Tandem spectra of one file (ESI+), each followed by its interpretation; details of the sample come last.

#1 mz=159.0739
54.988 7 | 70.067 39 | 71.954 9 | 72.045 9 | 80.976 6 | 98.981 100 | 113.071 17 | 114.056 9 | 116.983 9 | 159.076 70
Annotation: No formula scored well. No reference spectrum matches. It comes off at 17.9 min.

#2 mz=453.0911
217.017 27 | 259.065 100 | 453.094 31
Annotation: Candidate ion formulas, none certain: C18H23NaO10P+, score 0.17. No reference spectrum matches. It comes off at 11.6 min.

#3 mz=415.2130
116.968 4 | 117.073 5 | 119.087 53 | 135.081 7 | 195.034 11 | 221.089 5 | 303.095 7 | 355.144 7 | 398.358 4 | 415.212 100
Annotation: Tentative composition C24H32ClN2O2+. Estimated probability 0.56. It comes off at 11.2 min.
Assigned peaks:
415.212 C24H32ClN2O2+ (precursor)
135.081 C9H11O+
119.087 C9H11+

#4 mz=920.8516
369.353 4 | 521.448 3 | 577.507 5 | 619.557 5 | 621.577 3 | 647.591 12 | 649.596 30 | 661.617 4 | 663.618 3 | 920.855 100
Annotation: Tentative composition C58H112NO6+. The selected precursor is its M+2 isotope peak. It comes off at 11.3 min.

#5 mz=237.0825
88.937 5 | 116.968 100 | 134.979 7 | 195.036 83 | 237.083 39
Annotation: Reads as calcium adduct ion (CaC8H21O3S+). Estimated probability 0.93. It comes off at 11.6 min.

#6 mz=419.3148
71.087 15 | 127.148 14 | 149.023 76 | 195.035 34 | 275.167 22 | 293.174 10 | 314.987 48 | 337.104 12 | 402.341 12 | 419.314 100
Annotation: [M+H]+ of C26H42O4; a weak lead is Diisononyl phthalate, CC(C)CCCCCCOC(=O)c1ccccc1C(=O)OCCCCCCC(C)C or something close to it. It comes off at 12.8 min.

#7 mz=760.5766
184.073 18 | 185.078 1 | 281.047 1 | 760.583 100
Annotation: A weak lead: PC 34:2, C42H80NO8P, [M+H]+. The selected precursor is its M+2 isotope peak. Estimated probability 0.52. It comes off at 16.3 min.

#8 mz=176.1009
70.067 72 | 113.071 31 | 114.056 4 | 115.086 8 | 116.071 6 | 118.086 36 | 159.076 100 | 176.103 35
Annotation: Small ions: 159.076 C6H11N2O3+, 115.086 C5H11N2O+, 113.071 C5H9N2O+. No formula scored well. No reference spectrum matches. It comes off at 17.9 min.

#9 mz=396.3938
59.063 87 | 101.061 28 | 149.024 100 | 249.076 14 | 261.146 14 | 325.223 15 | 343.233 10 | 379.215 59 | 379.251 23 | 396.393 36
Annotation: Small ions: 101.061 C5H9O2+. No formula scored well. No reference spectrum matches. It comes off at 11.3 min.

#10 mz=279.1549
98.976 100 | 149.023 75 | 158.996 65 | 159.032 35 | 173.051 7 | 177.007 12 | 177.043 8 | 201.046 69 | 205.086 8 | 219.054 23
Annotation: Reads as calcium adduct ion (CaC10H27N2O4+). Estimated probability 0.73. It comes off at 14.2 min.

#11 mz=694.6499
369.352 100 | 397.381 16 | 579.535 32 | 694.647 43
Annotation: Tentative composition C47H84NO2+. Class: Steroids and steroid derivatives. Estimated probability 0.78. It comes off at 11.1 min.
Assigned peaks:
694.647 C47H84NO2+ (precursor)
579.535 C40H69NO+•
397.381 C29H49+
369.352 C27H45+

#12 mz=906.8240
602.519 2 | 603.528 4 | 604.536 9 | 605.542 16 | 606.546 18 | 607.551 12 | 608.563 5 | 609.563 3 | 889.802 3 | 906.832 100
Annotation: Mass differences fit NH3 to 889.802. No formula scored well. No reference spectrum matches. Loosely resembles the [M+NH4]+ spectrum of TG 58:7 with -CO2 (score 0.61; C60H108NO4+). It comes off at 10.7 min.

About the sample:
Organism: Homo sapiens
Sample: clinical group: stopped therapy within 6 months due to arthralgia; method: positive mode; treatment: before aromatase inhibitor therapy; time: baseline; material: serum
Title: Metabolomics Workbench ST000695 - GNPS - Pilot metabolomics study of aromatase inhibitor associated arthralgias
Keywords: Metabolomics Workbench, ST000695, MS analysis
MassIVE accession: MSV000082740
